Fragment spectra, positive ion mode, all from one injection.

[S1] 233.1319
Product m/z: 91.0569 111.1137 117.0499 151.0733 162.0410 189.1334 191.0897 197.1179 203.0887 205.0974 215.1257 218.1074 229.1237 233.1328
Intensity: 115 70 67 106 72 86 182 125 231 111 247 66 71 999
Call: Tentative composition C18H17+. The call may need more than this one scan. Some main peaks are unassigned, so the spectrum may be mixed. RT 2.4 min.

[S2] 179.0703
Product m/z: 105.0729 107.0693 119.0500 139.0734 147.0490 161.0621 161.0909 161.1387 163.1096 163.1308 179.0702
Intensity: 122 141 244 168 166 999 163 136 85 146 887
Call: Ion C10H11O3+, likely [M+H]+ of C10H10O3; structure open. RT 2.3 min.

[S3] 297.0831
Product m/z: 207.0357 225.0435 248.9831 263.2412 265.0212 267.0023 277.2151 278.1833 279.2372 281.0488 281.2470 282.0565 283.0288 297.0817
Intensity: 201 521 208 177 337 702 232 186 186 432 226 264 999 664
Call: No annotation. RT 2.7 min.

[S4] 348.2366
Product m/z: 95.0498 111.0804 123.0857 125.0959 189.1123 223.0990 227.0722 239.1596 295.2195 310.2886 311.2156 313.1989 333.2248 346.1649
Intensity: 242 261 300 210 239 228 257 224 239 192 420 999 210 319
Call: Losses from the precursor: H2O + NH3 to 313.1989. Small ions: 95.0498 C6H7O+. RT 2.5 min.

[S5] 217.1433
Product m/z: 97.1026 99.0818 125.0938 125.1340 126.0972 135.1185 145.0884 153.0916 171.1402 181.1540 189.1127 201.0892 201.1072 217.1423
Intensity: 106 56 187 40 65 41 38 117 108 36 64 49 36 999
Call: Ion C11H21O4+, likely [M+H]+ of C11H20O4; structure open. RT 2.5 min.

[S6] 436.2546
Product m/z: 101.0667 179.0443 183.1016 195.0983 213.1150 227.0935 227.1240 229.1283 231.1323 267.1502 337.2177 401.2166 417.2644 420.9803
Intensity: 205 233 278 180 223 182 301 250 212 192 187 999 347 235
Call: Losses from the precursor: H2O + NH3 to 401.2166. RT 2.4 min.

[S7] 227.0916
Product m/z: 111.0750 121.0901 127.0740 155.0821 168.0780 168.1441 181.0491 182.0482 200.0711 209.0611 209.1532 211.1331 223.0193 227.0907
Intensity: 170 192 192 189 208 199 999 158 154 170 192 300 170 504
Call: Tentative composition C11H15O5+. RT 2.2 min.

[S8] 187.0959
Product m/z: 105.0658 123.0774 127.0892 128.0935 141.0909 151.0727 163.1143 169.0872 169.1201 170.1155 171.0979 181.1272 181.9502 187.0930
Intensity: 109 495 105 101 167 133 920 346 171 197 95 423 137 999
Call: Losses from the precursor: CH2O2 to 141.0909. RT 2.2 min.

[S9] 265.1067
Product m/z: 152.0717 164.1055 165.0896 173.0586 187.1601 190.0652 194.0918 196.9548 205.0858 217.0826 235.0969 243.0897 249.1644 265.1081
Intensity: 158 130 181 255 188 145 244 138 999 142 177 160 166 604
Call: Ion formula C14H17O5+; adduct and structure open. RT 2.4 min.

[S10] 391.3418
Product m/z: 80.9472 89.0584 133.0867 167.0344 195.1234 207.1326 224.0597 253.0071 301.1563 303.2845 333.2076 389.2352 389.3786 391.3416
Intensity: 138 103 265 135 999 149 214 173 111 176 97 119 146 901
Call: Tentative composition C22H47O5+. Confidence 0.53. RT 3.1 min.
Ranked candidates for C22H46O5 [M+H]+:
2-[2-[2-(2-tetradecoxyethoxy)ethoxy]ethoxy]ethanol, CCCCCCCCCCCCCCOCCOCCOCCOCCO: 45%
none of these: 55%

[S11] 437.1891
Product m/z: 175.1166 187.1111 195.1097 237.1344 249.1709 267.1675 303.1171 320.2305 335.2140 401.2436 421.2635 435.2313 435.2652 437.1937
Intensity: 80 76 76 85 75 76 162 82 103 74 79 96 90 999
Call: No confident match or formula. RT 2.7 min.

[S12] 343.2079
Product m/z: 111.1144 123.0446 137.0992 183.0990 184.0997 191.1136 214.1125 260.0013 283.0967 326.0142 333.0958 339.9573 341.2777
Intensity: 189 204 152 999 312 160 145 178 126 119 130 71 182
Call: Tentative composition C16H32NaO6+. This scan alone may not settle the call. Some main peaks are unassigned, so the spectrum may be mixed. RT 2.1 min.

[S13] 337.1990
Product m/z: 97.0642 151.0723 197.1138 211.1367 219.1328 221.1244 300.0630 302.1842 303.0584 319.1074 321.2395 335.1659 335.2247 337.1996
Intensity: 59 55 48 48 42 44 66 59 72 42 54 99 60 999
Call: Tentative composition C17H30NaO5+. Another ion of the same compound would help confirm this. RT 2.5 min.

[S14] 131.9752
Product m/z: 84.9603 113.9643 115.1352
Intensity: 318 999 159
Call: Tentative composition C3H2NO3S+. Confidence 0.52. RT 1.5 min.

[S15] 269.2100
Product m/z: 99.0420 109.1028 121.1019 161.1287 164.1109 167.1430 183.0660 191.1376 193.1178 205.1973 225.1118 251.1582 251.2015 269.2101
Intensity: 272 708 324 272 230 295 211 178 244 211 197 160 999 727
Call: Assigned ions: 251.2015 C16H27O2+, 167.1430 C11H19O+, 121.1019 C9H13+. Tentative composition C16H29O3+. RT 2.5 min.

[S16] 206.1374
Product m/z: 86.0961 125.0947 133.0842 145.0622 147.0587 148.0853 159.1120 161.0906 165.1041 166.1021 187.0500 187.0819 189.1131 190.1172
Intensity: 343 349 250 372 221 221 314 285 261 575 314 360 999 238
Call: Tentative composition C9H20NO4+. The call may need more than this one scan. RT 2.3 min.

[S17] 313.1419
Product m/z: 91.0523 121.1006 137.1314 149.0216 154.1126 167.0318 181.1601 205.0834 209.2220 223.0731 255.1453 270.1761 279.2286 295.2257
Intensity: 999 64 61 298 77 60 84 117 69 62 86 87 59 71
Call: Tentative composition C19H21O4+. Some main peaks are unassigned, so the spectrum may be mixed. RT 2.8 min.

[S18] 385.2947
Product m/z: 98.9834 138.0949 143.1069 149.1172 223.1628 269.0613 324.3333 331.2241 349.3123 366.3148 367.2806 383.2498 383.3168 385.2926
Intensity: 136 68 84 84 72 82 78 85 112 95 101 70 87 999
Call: Tentative composition C20H42NaO5+. Another ion of the same compound would help confirm this. RT 2.9 min.

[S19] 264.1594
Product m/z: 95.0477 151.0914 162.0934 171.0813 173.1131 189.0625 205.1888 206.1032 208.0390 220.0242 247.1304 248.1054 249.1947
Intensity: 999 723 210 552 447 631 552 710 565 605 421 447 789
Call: Ion formula C15H22NO3+; adduct and structure open. Some main peaks are unassigned, so the spectrum may be mixed. RT 2.6 min.

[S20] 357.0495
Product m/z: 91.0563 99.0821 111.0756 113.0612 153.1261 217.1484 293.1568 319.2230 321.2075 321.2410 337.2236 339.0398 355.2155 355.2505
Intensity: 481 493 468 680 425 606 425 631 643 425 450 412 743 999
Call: Losses from the precursor: H2O to 339.0398. RT 2.5 min.

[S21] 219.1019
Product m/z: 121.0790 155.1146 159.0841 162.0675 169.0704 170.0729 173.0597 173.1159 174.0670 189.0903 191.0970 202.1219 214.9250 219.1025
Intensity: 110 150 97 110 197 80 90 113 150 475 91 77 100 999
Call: Ion C13H15O3+, likely [M+H]+ of C13H14O3; structure open. RT 2.2 min.

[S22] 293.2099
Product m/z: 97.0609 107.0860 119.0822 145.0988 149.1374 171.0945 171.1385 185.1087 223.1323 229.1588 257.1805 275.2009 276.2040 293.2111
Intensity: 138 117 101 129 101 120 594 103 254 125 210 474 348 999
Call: Tentative composition C18H29O3+. RT 2.6 min.

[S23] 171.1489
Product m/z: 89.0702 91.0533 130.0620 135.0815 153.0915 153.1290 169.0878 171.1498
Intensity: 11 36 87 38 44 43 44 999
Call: Small ions: 89.0702 C3H9N2O+. RT 2.4 min.

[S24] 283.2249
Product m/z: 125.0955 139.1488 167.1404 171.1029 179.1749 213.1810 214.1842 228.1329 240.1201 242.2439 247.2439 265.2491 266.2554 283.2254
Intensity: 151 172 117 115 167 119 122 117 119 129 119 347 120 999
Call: Not annotated. RT 2.9 min.

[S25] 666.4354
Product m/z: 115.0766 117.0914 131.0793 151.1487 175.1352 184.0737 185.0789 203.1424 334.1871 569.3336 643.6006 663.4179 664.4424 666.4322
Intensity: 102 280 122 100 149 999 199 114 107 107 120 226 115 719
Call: Main product ions: 334.1871 C15H28NO7+, 203.1424 C14H19O+, 184.0737 C5H15NO4P+, 117.0914 C6H13O2+. Tentative composition C33H65NO10P+. Confidence 0.57. RT 2.9 min.

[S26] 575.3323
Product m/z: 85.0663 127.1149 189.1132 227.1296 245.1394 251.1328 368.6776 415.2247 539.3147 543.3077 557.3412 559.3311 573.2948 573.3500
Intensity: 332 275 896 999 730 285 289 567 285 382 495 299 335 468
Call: Losses from the precursor: CH4O to 543.3077. RT 2.6 min.

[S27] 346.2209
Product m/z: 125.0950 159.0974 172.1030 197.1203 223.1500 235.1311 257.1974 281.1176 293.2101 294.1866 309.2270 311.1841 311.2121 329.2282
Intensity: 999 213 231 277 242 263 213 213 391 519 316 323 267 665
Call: Tentative composition C17H32NO6+. The call may need more than this one scan. Some main peaks are unassigned, so the spectrum may be mixed. RT 2.4 min.

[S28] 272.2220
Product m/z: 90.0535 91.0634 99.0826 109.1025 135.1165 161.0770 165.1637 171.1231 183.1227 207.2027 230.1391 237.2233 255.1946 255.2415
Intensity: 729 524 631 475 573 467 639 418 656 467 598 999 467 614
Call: Losses from the precursor: NH3 to 255.1946. Small ions: 165.1637 C12H21+. RT 2.7 min.

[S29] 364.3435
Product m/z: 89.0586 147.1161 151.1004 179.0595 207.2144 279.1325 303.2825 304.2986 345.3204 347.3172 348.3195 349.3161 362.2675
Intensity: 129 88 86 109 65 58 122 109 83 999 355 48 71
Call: Losses from the precursor: NH3 to 347.3172. Small ions: 89.0586 C4H9O2+. RT 3.1 min.

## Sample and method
MS platform: maXis
Run details: run type: blank
Dataset: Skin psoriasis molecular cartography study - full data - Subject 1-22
